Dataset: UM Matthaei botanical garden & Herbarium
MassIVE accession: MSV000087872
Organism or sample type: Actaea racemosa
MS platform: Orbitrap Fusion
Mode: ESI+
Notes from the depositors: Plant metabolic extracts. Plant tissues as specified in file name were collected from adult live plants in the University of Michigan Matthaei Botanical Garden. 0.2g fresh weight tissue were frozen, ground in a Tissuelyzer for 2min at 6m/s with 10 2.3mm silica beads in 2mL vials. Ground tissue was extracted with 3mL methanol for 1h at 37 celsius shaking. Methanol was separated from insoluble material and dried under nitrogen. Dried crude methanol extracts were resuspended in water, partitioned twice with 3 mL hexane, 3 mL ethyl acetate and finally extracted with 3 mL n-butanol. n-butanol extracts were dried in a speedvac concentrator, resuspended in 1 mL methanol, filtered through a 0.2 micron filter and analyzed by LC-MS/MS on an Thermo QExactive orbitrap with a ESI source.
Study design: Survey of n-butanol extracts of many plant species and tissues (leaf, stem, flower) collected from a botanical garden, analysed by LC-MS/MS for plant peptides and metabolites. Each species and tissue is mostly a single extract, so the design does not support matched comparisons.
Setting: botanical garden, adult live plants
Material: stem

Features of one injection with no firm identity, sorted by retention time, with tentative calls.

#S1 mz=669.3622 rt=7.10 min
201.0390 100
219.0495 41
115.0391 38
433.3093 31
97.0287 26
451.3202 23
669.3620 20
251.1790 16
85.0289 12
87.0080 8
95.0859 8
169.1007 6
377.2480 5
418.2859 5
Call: Best ion formula, uncertain: C36H54NaO10+. This ion alone may not settle the call. (p = 0.75).
Peak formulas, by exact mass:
  m/z 669.3620 C36H54NaO10+ (precursor)
  m/z 377.2480 C26H33O2+
  m/z 251.1790 C19H23+
  m/z 219.0495 C8H11O7+
  m/z 201.0390 C8H9O6+
  m/z 169.1007 C13H13+
  m/z 115.0391 C5H7O3+
  m/z 97.0287 C5H5O2+
  m/z 95.0859 C7H11+
  m/z 87.0080 C3H3O3+
  m/z 85.0289 C4H5O2+

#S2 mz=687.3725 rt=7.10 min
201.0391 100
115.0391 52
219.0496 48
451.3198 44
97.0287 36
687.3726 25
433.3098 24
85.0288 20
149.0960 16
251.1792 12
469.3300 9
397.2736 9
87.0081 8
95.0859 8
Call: Best ion formula, uncertain: C38H55O11+. (p = 0.76).
Peak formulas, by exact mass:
  m/z 687.3726 C38H55O11+ (precursor)
  m/z 469.3300 C30H45O4+
  m/z 451.3198 C30H43O3+
  m/z 433.3098 C30H41O2+
  m/z 397.2736 C26H37O3+
  m/z 251.1792 C19H23+
  m/z 219.0496 C8H11O7+
  m/z 201.0391 C8H9O6+
  m/z 149.0960 C10H13O+
  m/z 115.0391 C5H7O3+
  m/z 97.0287 C5H5O2+
  m/z 95.0859 C7H11+
  m/z 87.0081 C3H3O3+
  m/z 85.0288 C4H5O2+

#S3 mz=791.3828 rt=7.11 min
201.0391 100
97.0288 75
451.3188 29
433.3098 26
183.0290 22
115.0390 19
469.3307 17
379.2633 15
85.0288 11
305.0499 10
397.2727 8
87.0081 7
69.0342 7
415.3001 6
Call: Best ion formula, uncertain: C39H60NaO15+. This ion alone may not settle the call. (p = 0.52).
Peak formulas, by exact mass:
  m/z 415.3001 C30H39O+
  m/z 379.2633 C26H35O2+
  m/z 305.0499 C11H13O10+
  m/z 201.0391 C8H9O6+
  m/z 183.0290 C8H7O5+
  m/z 115.0390 C5H7O3+
  m/z 97.0288 C5H5O2+
  m/z 87.0081 C3H3O3+
  m/z 85.0288 C4H5O2+
  m/z 69.0342 C4H5O+

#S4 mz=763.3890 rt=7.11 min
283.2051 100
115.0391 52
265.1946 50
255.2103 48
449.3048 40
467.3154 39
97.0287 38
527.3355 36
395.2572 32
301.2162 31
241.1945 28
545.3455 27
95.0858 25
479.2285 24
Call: Best ion formula, uncertain: C40H59O14+. (p = 0.72).
Peak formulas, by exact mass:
  m/z 545.3455 C32H49O7+
  m/z 527.3355 C32H47O6+
  m/z 479.2285 C25H35O9+
  m/z 467.3154 C30H43O4+
  m/z 449.3048 C30H41O3+
  m/z 395.2572 C26H35O3+
  m/z 301.2162 C20H29O2+
  m/z 283.2051 C20H27O+
  m/z 265.1946 C20H25+
  m/z 255.2103 C19H27+
  m/z 241.1945 C18H25+
  m/z 115.0391 C5H7O3+
  m/z 97.0287 C5H5O2+
  m/z 95.0858 C7H11+

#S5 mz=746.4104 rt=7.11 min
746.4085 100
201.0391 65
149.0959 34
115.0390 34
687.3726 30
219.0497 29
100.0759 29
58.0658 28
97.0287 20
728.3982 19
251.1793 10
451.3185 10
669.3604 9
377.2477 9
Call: Best ion formula, uncertain: C40H60NO12+. This ion alone may not settle the call. (p = 0.67).
Peak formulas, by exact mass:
  m/z 746.4085 C40H60NO12+ (precursor)
  m/z 728.3982 C40H58NO11+
  m/z 687.3726 C38H55O11+
  m/z 377.2477 C26H33O2+
  m/z 251.1793 C19H23+
  m/z 219.0497 C8H11O7+
  m/z 201.0391 C8H9O6+
  m/z 149.0959 C10H13O+
  m/z 115.0390 C5H7O3+
  m/z 100.0759 C5H10NO+
  m/z 97.0287 C5H5O2+
  m/z 58.0658 C3H8N+

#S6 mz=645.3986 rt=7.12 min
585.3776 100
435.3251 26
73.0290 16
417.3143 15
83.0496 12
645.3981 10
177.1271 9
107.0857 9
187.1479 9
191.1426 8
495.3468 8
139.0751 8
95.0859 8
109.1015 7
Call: Formula candidates: C37H57O9+ (score 0.55, explains 100%). Top candidate: [M+H]+ of C37H56O9. Under C37H57O9+: peaks explained: 585.3776 C35H53O7+, 495.3468 C32H47O4+, 435.3251 C30H43O2+, 417.3143 C30H41O+, 191.1426 C13H19O+, 187.1479 C14H19+, 177.1271 C12H17O+, 139.0751 C8H11O2+, 109.1015 C8H13+, 107.0857 C8H11+, 95.0859 C7H11+, 83.0496 C5H7O+, 73.0290 C3H5O2+. Neutral losses: C2H4O2 to 585.3776.

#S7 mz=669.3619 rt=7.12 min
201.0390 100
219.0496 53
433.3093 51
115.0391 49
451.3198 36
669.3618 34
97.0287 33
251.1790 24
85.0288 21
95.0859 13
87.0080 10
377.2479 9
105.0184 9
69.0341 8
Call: Formula candidates: C38H53O10+ (score 0.57, explains 100%). Top candidate: [M+H]+ of C38H52O10. Under C38H53O10+: peaks explained: 451.3198 C30H43O3+, 433.3093 C30H41O2+, 377.2479 C26H33O2+, 251.1790 C19H23+, 219.0496 C8H11O7+, 201.0390 C8H9O6+, 115.0391 C5H7O3+, 105.0184 C3H5O4+, 97.0287 C5H5O2+, 95.0859 C7H11+, 87.0080 C3H3O3+, 85.0288 C4H5O2+, 69.0341 C4H5O+.

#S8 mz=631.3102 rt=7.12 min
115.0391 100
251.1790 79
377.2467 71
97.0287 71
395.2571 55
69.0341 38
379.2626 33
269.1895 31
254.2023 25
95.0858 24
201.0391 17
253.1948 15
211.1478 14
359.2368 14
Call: Formula candidates: C34H47O11+ (score 0.55, explains 100%). Top candidate: [M+H]+ of C34H46O11. Under C34H47O11+: fragments: 395.2571 C26H35O3+, 379.2626 C26H35O2+, 377.2467 C26H33O2+, 359.2368 C26H31O+, 269.1895 C19H25O+, 253.1948 C19H25+, 251.1790 C19H23+, 211.1478 C16H19+, 201.0391 C8H9O6+, 115.0391 C5H7O3+, 97.0287 C5H5O2+, 95.0858 C7H11+, 69.0341 C4H5O+.
